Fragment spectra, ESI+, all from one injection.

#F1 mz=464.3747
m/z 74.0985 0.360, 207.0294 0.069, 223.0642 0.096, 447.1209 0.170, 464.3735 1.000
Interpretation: Best ion formula, uncertain: C28H50NO4+. A better scan would help confirm this. RT 230 s.

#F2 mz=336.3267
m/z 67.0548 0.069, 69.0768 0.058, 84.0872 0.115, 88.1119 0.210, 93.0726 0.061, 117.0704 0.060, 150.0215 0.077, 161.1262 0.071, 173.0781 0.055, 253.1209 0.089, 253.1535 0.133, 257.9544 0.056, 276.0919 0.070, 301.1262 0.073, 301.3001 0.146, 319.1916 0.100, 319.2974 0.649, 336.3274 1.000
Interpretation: Best ion formula, uncertain: C22H42NO+. A better scan would help confirm this. RT 233 s.

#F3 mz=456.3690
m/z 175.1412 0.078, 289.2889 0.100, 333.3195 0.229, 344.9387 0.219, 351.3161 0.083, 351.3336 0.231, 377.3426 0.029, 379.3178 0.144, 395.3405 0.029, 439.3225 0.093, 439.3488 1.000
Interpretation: The ion is C26H50NO5+. A better scan would help confirm this. RT 240 s.

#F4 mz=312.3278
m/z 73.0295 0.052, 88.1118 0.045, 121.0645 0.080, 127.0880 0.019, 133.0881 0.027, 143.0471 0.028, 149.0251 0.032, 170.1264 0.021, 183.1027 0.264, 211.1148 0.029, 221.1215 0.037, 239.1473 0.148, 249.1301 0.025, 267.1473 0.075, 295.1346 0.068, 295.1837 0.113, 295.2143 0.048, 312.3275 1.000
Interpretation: Low-mass fragments fit 88.1118 C5H14N+, 73.0295 C3H5O2+. RT 265 s.

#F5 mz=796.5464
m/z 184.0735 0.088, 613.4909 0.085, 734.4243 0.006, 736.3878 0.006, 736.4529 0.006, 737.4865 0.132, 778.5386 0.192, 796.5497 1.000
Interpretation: Best ion formula, uncertain: C44H79NO9P+. RT 266 s.
Fragment ions: 184.0735 = C5H15NO4P+ | 778.5386 = C44H77NO8P+ (H2O lost) | 796.5497 = C44H79NO9P+ precursor

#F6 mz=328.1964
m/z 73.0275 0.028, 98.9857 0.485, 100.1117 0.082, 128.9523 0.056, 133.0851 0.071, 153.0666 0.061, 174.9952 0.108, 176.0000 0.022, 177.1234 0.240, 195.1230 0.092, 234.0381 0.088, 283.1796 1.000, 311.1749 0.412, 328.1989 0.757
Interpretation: Best ion formula, uncertain: C13H30NO8+. A better scan would help confirm this. Much of the strong signal is not assigned to this ion. RT 268 s.

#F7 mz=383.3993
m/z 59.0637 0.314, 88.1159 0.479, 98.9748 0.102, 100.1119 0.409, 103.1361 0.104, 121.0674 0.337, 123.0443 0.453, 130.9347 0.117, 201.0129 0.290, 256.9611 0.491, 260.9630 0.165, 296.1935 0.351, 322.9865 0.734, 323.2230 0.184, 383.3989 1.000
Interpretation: Best ion formula, uncertain: C24H51N2O+. A better scan would help confirm this. RT 273 s.

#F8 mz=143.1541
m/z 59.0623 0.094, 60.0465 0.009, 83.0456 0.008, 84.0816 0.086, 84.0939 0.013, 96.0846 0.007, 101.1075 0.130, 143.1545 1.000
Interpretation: Ion C8H19N2+, likely [M+H]+ of C8H18N2; structure open. Class: Organonitrogen compounds. RT 275 s.
Ranked candidates for C8H18N2 [M+H]+: N,N'-di(propan-2-yl)ethene-1,2-diamine, CC(C)NC=CNC(C)C, p=0.06 | N,N'-di(propan-2-yl)ethanimidamide, CC(=NC(C)C)NC(C)C, p=0.06 | not listed, p=0.88
Fragment ions: 84.0816 = C5H10N+ (C3H9N lost) | 101.1075 = C5H13N2+ (C3H6 lost) | 143.1545 = C8H19N2+ precursor

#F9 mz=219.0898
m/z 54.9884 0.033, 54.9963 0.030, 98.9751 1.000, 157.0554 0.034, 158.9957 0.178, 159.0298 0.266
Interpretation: Likely metal adduct ion. RT 276 s.

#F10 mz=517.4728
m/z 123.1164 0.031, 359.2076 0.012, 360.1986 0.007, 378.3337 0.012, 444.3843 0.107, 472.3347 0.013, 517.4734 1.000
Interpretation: Low-mass fragments fit 123.1164 C9H15+. Candidate ion formulas, none certain: C33H61N2O2+, score 0.41. RT 284 s.

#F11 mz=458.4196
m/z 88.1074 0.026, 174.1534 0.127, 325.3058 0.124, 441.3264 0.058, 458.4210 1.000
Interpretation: Best ion formula, uncertain: C27H56NO4+. A better scan would help confirm this. RT 299 s.

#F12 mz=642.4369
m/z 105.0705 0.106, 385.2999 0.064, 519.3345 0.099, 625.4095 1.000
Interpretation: Best ion formula, uncertain: C38H60NO7+. RT 299 s.
Ranked candidates for C38H56O7 [M+NH4]+: CCCCCCCCCCCCCCCC(=O)OCC(O)C1OC(c2ccc(C)cc2)OC2COC(c3ccc(C)cc3)OC21 (in silico), p=0.10 | not listed, p=0.90
Fragment ions: 105.0705 = C8H9+ | 519.3345 = C30H47O7+ (C8H13N lost) | 625.4095 = C38H57O7+ (NH3 lost)

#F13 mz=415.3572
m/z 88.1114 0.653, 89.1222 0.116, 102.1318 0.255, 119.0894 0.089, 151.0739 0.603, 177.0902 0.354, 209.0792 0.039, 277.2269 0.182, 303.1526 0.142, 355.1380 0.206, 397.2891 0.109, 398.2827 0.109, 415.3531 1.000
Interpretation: Best ion formula, uncertain: C28H47O2+. A better scan would help confirm this. RT 303 s.

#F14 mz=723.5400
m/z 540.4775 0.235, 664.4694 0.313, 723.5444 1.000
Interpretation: Tentatively the lipid SM 34:2;O2 (C39H77N2O6P, [M+Na]+). RT 319 s.
Fragment ions: 664.4694 = C36H68NNaO6P+ (C3H9N lost) | 723.5444 = C39H77N2NaO6P+ precursor

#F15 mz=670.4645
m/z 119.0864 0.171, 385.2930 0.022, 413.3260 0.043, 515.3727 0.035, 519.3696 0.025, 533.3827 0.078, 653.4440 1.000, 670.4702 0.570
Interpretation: Ion C40H64NO7+, likely [M+NH4]+ of C40H60O7; structure open. RT 323 s.
Ranked candidates for C40H60O7 [M+NH4]+: CCCCCCCCCCCCCCCCCC(=O)OCC(O)C1OC(c2ccc(C)cc2)OC2COC(c3ccc(C)cc3)OC21, p=0.30 | CCCCCCCCCCCCCCCCCC(=O)OCC(O)C1OC(c2ccc(C)c(C)c2)OC2COC(c3ccccc3)OC21 (in silico), p=0.03 | CCCCCCCCCCCCCCCC(=O)OCC(O)C1OC(c2ccc(CC)cc2)OC2COC(c3ccc(CC)cc3)OC21 (in silico), p=0.03 | not listed, p=0.64
Fragment ions: 119.0864 = C9H11+ | 413.3260 = C24H45O5+ | 533.3827 = C32H53O6+ (C8H11NO lost) | 653.4440 = C40H61O7+ (NH3 lost) | 670.4702 = C40H64NO7+ precursor

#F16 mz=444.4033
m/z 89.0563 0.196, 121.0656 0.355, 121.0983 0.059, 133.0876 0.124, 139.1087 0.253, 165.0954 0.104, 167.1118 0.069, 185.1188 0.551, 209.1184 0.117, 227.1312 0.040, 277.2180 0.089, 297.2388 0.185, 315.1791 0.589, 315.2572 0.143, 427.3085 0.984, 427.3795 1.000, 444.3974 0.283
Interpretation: The ion is C26H54NO4+. A better scan would help confirm this. RT 339 s.

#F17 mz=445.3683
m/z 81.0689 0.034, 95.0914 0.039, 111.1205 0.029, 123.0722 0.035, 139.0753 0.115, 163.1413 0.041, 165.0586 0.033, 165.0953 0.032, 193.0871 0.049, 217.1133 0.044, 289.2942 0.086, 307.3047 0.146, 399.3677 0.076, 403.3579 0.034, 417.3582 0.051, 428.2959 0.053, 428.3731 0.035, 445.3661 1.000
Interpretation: The ion is C29H49O3+. A better scan would help confirm this. RT 355 s.

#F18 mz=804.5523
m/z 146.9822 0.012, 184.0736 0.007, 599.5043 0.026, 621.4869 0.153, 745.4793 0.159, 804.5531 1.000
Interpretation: Ion C44H80NNaO8P+, likely [M+Na]+ of C44H80NO8P; structure open. Class: Glycerophospholipids. RT 362 s.
Fragment ions: 146.9822 = C2H5NaO4P+ | 745.4793 = C41H71NaO8P+ (C3H9N lost) | 804.5531 = C44H80NNaO8P+ precursor

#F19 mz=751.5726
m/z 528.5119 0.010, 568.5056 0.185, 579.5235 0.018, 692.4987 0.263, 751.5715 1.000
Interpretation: Probably SM 36:2;O2, C41H81N2O6P, as [M+Na]+. RT 364 s.
Fragment ions: 568.5056 = C36H67NNaO2+ (C5H14NO4P lost) | 692.4987 = C38H72NNaO6P+ (C3H9N lost) | 751.5715 = C41H81N2NaO6P+ precursor

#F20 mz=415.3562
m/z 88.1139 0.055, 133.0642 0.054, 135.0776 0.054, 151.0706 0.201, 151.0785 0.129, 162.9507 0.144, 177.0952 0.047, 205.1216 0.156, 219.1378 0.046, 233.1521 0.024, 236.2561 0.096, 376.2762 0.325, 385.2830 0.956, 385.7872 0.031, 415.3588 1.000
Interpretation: Best ion formula, uncertain: C28H47O2+. A better scan would help confirm this. Much of the strong signal is not assigned to this ion. RT 393 s.

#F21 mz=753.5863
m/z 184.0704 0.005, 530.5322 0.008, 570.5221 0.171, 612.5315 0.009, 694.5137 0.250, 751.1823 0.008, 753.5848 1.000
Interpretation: Neutral losses: C3H9N to 694.5137. Candidate ion formulas, none certain: C41H83N2NaO6P+, score 0.20. RT 395 s.

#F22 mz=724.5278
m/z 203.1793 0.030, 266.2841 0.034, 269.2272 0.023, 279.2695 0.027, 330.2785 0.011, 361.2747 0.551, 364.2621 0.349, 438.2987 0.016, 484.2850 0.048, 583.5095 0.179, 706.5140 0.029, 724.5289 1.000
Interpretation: Tentatively the lipid PE O-36:5 (C41H74NO7P, [M+H]+). RT 398 s.
Fragment ions: 203.1793 = C15H23+ | 266.2841 = C18H36N+ | 269.2272 = C20H29+ | 279.2695 = C19H35O+ | 361.2747 = C23H37O3+ | 364.2621 = C18H39NO4P+ | 484.2850 = C25H43NO6P+ | 583.5095 = C39H67O3+ (C2H8NO4P lost) | 724.5289 = C41H75NO7P+ precursor

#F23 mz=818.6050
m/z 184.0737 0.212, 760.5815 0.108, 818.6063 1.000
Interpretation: Ion C48H85NO7P+, likely [M+H]+ of C48H84NO7P; structure open. RT 400 s.
Fragment ions: 184.0737 = C5H15NO4P+ | 760.5815 = C46H81O6P+• | 818.6063 = C48H85NO7P+ precursor

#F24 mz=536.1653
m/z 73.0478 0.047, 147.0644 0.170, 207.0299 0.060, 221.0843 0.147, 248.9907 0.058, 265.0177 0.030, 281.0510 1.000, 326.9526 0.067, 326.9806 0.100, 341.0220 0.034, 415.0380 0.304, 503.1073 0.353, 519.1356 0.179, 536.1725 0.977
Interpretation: Likely siloxane background ion. RT 413 s.

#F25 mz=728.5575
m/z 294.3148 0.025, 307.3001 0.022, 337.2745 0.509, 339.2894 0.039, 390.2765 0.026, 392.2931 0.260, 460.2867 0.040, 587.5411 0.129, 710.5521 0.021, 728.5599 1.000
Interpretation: Tentatively the lipid PE O-36:3 (C41H78NO7P, [M+H]+). RT 437 s.
Fragment ions: 294.3148 = C20H40N+ | 307.3001 = C21H39O+ | 337.2745 = C21H37O3+ | 339.2894 = C21H39O3+ | 390.2765 = C20H41NO4P+ | 392.2931 = C20H43NO4P+ | 587.5411 = C39H71O3+ (C2H8NO4P lost) | 710.5521 = C41H77NO6P+ (H2O lost) | 728.5599 = C41H79NO7P+ precursor

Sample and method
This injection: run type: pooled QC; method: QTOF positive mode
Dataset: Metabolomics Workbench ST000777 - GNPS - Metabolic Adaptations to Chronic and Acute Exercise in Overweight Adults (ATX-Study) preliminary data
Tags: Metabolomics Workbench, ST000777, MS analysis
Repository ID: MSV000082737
